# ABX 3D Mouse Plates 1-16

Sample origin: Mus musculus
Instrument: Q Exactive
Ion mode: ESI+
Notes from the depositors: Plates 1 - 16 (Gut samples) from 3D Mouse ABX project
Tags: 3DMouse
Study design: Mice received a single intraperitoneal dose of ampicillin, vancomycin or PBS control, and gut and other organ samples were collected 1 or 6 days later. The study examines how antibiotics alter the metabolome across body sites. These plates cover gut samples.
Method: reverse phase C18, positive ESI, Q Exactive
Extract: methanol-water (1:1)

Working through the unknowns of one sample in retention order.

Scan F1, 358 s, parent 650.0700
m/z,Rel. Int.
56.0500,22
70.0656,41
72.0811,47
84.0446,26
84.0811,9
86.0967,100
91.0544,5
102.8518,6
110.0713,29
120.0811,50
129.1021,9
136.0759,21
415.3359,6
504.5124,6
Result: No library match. No formula scored well. By mass alone: 136.0759 C8H10NO+, 120.0811 C8H10N+, 110.0713 C5H8N3+, 91.0544 C7H7+, 86.0967 C5H12N+, 84.0811 C5H10N+, 84.0446 C4H6NO+, 72.0811 C4H10N+, 70.0656 C4H8N+, 56.0500 C3H6N+.

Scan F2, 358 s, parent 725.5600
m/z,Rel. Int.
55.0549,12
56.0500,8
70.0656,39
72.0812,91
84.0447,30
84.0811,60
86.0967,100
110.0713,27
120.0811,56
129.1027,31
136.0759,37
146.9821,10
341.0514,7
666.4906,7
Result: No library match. No formula scored well. By mass alone: 136.0759 C8H10NO+, 129.1027 C6H13N2O+, 120.0811 C8H10N+, 110.0713 C5H8N3+, 86.0967 C5H12N+, 84.0811 C5H10N+, 84.0447 C4H6NO+, 72.0812 C4H10N+, 70.0656 C4H8N+, 56.0500 C3H6N+, 55.0549 C4H7+.

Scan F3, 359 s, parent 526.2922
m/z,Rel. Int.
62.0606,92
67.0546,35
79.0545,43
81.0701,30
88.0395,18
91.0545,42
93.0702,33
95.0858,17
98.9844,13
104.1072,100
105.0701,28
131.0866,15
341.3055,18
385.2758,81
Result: Ion formula probably C27H45NO7P+. Estimated probability 0.54.
Peaks:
62.0606: C2H8NO+
67.0546: C5H7+
79.0545: C6H7+
81.0701: C6H9+
88.0395: C3H6NO2+
91.0545: C7H7+
93.0702: C7H9+
95.0858: C7H11+
98.9844: H4O4P+
104.1072: C5H14NO+
105.0701: C8H9+
131.0866: C10H11+
341.3055: C21H41O3+ (loss of C6H4NO4P)
385.2758: C25H37O3+ (loss of C2H8NO4P)

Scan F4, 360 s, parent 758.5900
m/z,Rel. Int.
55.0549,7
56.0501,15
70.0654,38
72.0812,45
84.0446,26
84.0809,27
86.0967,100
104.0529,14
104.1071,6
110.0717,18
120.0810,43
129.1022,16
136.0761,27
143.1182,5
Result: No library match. Tentative formulas, best first: C41H80N3O9+ (90% of fragment height). By mass alone: 143.1182 C7H15N2O+, 136.0761 C8H10NO+, 129.1022 C6H13N2O+, 120.0810 C8H10N+, 110.0717 C5H8N3+, 104.1071 C5H14NO+, 86.0967 C5H12N+, 84.0809 C5H10N+, 84.0446 C4H6NO+, 72.0812 C4H10N+, 70.0654 C4H8N+, 56.0501 C3H6N+, 55.0549 C4H7+.

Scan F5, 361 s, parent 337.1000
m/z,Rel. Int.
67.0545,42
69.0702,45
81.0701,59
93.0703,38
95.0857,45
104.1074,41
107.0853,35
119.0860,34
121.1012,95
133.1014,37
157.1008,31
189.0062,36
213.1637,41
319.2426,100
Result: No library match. No formula scored well. By mass alone: 157.1008 C12H13+, 133.1014 C10H13+, 121.1012 C9H13+, 119.0860 C9H11+, 107.0853 C8H11+, 104.1074 C5H14NO+, 95.0857 C7H11+, 93.0703 C7H9+, 81.0701 C6H9+, 69.0702 C5H9+, 67.0545 C5H7+.

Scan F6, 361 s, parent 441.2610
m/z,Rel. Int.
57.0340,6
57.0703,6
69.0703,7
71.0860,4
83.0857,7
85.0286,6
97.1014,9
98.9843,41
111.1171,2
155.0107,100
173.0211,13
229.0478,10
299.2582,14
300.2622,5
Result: Tentatively the lipid LPG O-14:1 (C20H41O8P, [M+H]+). Estimated probability 0.64.
Peaks:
57.0340: C3H5O+
57.0703: C4H9+
69.0703: C5H9+
83.0857: C6H11+
85.0286: C4H5O2+
97.1014: C7H13+
98.9843: H4O4P+
155.0107: C3H8O5P+
173.0211: C3H10O6P+
229.0478: C6H14O7P+
299.2582: C18H35O3+ (loss of C2H7O5P)

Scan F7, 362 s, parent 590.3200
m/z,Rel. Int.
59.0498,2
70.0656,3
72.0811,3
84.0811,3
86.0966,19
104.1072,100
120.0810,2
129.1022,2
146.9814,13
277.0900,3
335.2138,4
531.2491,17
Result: Tentatively the lipid LPC 22:6 (C30H50NO7P, [M+Na]+). Estimated probability 0.60.
Peaks:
86.0966: C5H12N+
104.1072: C5H14NO+
146.9814: C2H5NaO4P+
531.2491: C27H41NaO7P+ (loss of C3H9N)

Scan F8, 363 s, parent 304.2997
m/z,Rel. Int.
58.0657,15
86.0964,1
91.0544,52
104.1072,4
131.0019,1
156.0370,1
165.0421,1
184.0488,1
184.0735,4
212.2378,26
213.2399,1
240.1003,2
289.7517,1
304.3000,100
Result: Benzododecinium, CCCCCCCCCCCC[N+](C)(C)Cc1ccccc1 or a close isomer (C21H38N, [M]+). A better scan would help confirm this. Estimated probability 0.90.
Structure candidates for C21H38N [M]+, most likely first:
Benzododecinium, CCCCCCCCCCCC[N+](C)(C)Cc1ccccc1: 0.90
other: 0.10
Peaks:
58.0657: C3H8N+
91.0544: C7H7+
212.2378: C14H30N+ (loss of C7H8)
304.3000: C21H38N+ precursor

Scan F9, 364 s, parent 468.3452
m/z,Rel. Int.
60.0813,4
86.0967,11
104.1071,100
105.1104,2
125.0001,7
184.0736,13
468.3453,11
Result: Likely the lipid LPC O-15:0 (C23H50NO6P, [M+H]+). Estimated probability 0.83.
Peaks:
60.0813: C3H10N+
86.0967: C5H12N+
104.1071: C5H14NO+
125.0001: C2H6O4P+
184.0736: C5H15NO4P+
468.3453: C23H51NO6P+ precursor

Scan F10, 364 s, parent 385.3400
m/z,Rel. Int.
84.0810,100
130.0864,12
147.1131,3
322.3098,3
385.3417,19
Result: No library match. No formula scored well. By mass alone: 130.0864 C6H12NO2+, 84.0810 C5H10N+.

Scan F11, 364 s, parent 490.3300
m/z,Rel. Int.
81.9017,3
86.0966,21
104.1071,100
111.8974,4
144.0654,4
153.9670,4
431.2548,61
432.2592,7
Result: Ion formula probably C25H49NO6P+. Another ion of the same compound would help confirm this. Estimated probability 0.75.
Peaks:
86.0966: C5H12N+
104.1071: C5H14NO+
431.2548: C22H40O6P+ (loss of C3H9N)

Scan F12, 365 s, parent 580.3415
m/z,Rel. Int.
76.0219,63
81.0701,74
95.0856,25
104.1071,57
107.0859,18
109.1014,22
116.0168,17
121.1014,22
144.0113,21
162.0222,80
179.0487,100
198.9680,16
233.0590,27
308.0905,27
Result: [M+H]+ of C30H49N3O6S; a weak lead is CC(C)=CCCC(C)=CCCC(C)=CCCC(C)=CCSCC(NC(=O)CCC(N)C(=O)O)C(=O)NCC(=O)O or something close to it. Estimated probability 0.53.
Structure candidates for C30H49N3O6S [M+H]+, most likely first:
CC(C)=CCCC(C)=CCCC(C)=CCCC(C)=CCSCC(NC(=O)CCC(N)C(=O)O)C(=O)NCC(=O)O: 0.53
CC(C)=CCCC(C)=CCCC(C)=CCCC(C)=CCNC(CCC(=O)NC(CS)C(=O)NCC(=O)O)C(=O)O: 0.08
other: 0.39
Peaks:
76.0219: C2H6NS+
81.0701: C6H9+
95.0856: C7H11+
104.1071: C5H14NO+
107.0859: C8H11+
109.1014: C8H13+
116.0168: C4H6NOS+
121.1014: C9H13+
144.0113: C5H6NO2S+
162.0222: C5H8NO3S+
233.0590: C8H13N2O4S+
308.0905: C10H18N3O6S+

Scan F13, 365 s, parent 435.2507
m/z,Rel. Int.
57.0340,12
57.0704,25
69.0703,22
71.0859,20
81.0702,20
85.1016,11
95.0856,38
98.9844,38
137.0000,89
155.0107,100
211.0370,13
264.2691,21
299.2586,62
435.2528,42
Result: Tentatively the lipid LPG 15:0 (C21H43O9P, [M+H-2H2O]+). Estimated probability 0.63.
Peaks:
57.0340: C3H5O+
57.0704: C4H9+
69.0703: C5H9+
71.0859: C5H11+
81.0702: C6H9+
85.1016: C6H13+
95.0856: C7H11+
98.9844: H4O4P+
137.0000: C3H6O4P+
155.0107: C3H8O5P+
211.0370: C6H12O6P+
299.2586: C18H35O3+ (loss of C3H5O4P)
435.2528: C21H40O7P+ precursor

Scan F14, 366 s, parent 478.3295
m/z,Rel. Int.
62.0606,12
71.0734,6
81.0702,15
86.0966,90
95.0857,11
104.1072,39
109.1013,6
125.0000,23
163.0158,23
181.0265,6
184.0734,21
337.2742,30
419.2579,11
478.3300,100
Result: Likely the lipid LPC 16:0 (C24H50NO7P, [M+H-H2O]+). Estimated probability 0.80.
Peaks:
62.0606: C2H8NO+
81.0702: C6H9+
86.0966: C5H12N+
95.0857: C7H11+
104.1072: C5H14NO+
109.1013: C8H13+
125.0000: C2H6O4P+
163.0158: C5H8O4P+
181.0265: C5H10O5P+
184.0734: C5H15NO4P+
337.2742: C21H37O3+ (loss of C3H12NO3P)
419.2579: C21H40O6P+ (loss of C3H9N)
478.3300: C24H49NO6P+ precursor

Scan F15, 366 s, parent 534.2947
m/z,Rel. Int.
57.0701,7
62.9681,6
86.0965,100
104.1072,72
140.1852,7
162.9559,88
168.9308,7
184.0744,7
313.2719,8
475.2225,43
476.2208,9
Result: Tentatively the lipid LPC 16:0 (C24H50NO7P, [M+K]+). Estimated probability 0.63.
Peaks:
57.0701: C4H9+
86.0965: C5H12N+
104.1072: C5H14NO+
162.9559: C2H5KO4P+
475.2225: C21H41KO7P+ (loss of C3H9N)

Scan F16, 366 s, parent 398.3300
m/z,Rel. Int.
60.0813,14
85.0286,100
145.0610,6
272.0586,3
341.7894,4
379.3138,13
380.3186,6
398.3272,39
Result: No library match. No formula scored well. By mass alone: 145.0610 C5H9N2O3+, 85.0286 C4H5O2+, 60.0813 C3H10N+.

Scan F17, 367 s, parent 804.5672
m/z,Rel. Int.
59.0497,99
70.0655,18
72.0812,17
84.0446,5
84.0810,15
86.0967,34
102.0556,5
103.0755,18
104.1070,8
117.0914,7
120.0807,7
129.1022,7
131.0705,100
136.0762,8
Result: Ion formula probably C39H82NO15+. Estimated probability 0.69.
Peaks:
59.0497: C3H7O+
103.0755: C5H11O2+
117.0914: C6H13O2+
131.0705: C6H11O3+

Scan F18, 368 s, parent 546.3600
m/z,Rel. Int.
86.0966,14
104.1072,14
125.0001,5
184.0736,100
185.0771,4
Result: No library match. No formula scored well. By mass alone: 104.1072 C5H14NO+, 86.0966 C5H12N+.

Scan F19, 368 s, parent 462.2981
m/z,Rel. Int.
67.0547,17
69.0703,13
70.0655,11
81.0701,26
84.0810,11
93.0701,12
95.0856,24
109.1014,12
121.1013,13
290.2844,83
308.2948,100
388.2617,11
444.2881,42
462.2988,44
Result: Likely the lipid LPE O-18:3 (C23H44NO6P, [M+H]+). Estimated probability 0.85.
Peaks:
67.0547: C5H7+
69.0703: C5H9+
70.0655: C4H8N+
81.0701: C6H9+
84.0810: C5H10N+
93.0701: C7H9+
95.0856: C7H11+
109.1014: C8H13+
121.1013: C9H13+
290.2844: C20H36N+ (loss of C3H9O6P)
308.2948: C20H38NO+ (loss of C3H7O5P)
388.2617: C20H39NO4P+ (loss of C3H6O2)
444.2881: C23H43NO5P+ (loss of H2O)
462.2988: C23H45NO6P+ precursor

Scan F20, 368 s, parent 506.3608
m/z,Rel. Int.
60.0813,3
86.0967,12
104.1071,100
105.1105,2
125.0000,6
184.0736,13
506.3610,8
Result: Likely the lipid LPC O-18:2 (C26H52NO6P, [M+H]+). Estimated probability 0.78.
Peaks:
86.0967: C5H12N+
104.1071: C5H14NO+
125.0000: C2H6O4P+
184.0736: C5H15NO4P+
506.3610: C26H53NO6P+ precursor

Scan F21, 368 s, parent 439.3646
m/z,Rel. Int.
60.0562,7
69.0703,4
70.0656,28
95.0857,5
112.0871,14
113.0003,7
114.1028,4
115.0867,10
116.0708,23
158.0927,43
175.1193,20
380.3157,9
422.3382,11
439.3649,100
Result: Tentatively the lipid FA 18:1 amide of arginine (C24H46N4O3, [M+H]+). Estimated probability 0.53.
Peaks:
69.0703: C5H9+
70.0656: C4H8N+
95.0857: C7H11+
112.0871: C5H10N3+
114.1028: C5H12N3+
115.0867: C5H11N2O+
116.0708: C5H10NO2+
158.0927: C6H12N3O2+
175.1193: C6H15N4O2+
380.3157: C23H42NO3+ (loss of CH5N3)
422.3382: C24H44N3O3+ (loss of NH3)
439.3649: C24H47N4O3+ precursor

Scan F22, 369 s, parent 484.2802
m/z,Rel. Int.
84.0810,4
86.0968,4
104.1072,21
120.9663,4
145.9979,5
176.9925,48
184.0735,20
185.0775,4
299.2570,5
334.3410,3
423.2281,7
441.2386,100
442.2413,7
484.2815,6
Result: Tentatively the lipid LPE O-18:3 (C23H44NO6P, [M+Na]+). Estimated probability 0.64.
Peaks:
104.1072: C5H14NO+
145.9979: C2H6NNaO3P+
176.9925: C3H7NaO5P+
423.2281: C21H37NaO5P+ (loss of C2H7NO)
441.2386: C21H39NaO6P+ (loss of C2H5N)
484.2815: C23H44NNaO6P+ precursor

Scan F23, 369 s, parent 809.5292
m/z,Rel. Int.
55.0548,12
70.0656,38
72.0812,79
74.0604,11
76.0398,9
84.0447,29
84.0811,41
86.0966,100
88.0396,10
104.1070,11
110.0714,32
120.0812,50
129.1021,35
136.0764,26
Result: Ion formula probably C46H78N2NaO4S2+. Another ion of the same compound would help confirm this. Estimated probability 0.64.
Peaks:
55.0548: C4H7+
70.0656: C4H8N+
72.0812: C4H10N+
74.0604: C3H8NO+
76.0398: C2H6NO2+
84.0447: C4H6NO+
84.0811: C5H10N+
86.0966: C5H12N+
88.0396: C3H6NO2+
104.1070: C5H14NO+
120.0812: C8H10N+
129.1021: C6H13N2O+
136.0764: C8H10NO+

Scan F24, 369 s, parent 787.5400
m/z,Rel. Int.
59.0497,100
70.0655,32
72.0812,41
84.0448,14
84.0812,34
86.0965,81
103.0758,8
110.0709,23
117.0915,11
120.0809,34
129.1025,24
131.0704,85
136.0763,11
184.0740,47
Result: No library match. No formula scored well. By mass alone: 136.0763 C8H10NO+, 131.0704 C6H11O3+, 129.1025 C6H13N2O+, 120.0809 C8H10N+, 117.0915 C6H13O2+, 110.0709 C5H8N3+, 103.0758 C5H11O2+, 86.0965 C5H12N+, 84.0812 C5H10N+, 84.0448 C4H6NO+, 72.0812 C4H10N+, 70.0655 C4H8N+, 59.0497 C3H7O+.

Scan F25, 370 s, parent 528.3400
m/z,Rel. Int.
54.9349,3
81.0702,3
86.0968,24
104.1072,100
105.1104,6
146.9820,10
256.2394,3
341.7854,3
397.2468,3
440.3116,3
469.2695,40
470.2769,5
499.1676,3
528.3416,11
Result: Likely the lipid LPC O-18:2 (C26H52NO6P, [M+Na]+). Estimated probability 0.82.
Peaks:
86.0968: C5H12N+
104.1072: C5H14NO+
146.9820: C2H5NaO4P+
469.2695: C23H43NaO6P+ (loss of C3H9N)
528.3416: C26H52NNaO6P+ precursor

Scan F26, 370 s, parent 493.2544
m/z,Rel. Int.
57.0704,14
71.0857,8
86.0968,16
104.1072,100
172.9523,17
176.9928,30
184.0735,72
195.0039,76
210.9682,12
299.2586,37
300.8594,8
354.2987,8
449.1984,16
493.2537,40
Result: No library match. No formula scored well. By mass alone: 104.1072 C5H14NO+, 86.0968 C5H12N+, 71.0857 C5H11+, 57.0704 C4H9+.

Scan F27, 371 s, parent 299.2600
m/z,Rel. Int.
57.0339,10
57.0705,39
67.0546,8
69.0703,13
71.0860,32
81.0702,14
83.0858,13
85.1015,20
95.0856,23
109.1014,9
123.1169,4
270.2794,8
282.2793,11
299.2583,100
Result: Tentatively the lipid MG 15:0 (C18H36O4, [M+H-H2O]+). Estimated probability 0.52.
Peaks:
57.0339: C3H5O+
57.0705: C4H9+
67.0546: C5H7+
69.0703: C5H9+
71.0860: C5H11+
81.0702: C6H9+
83.0858: C6H11+
85.1015: C6H13+
95.0856: C7H11+
109.1014: C8H13+ (loss of C10H22O3)
123.1169: C9H15+ (loss of C9H20O3)
299.2583: C18H35O3+ precursor

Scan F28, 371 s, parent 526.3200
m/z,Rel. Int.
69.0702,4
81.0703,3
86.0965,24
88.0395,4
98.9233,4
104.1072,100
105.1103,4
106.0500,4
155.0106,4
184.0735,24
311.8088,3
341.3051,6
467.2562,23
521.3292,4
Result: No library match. Tentative formulas, best first: C28H48NO6S+ (62% of fragment height). By mass alone: 104.1072 C5H14NO+, 86.0965 C5H12N+.

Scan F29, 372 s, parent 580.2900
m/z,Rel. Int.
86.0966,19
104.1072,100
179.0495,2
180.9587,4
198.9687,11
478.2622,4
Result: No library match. No formula scored well. By mass alone: 104.1072 C5H14NO+, 86.0966 C5H12N+.
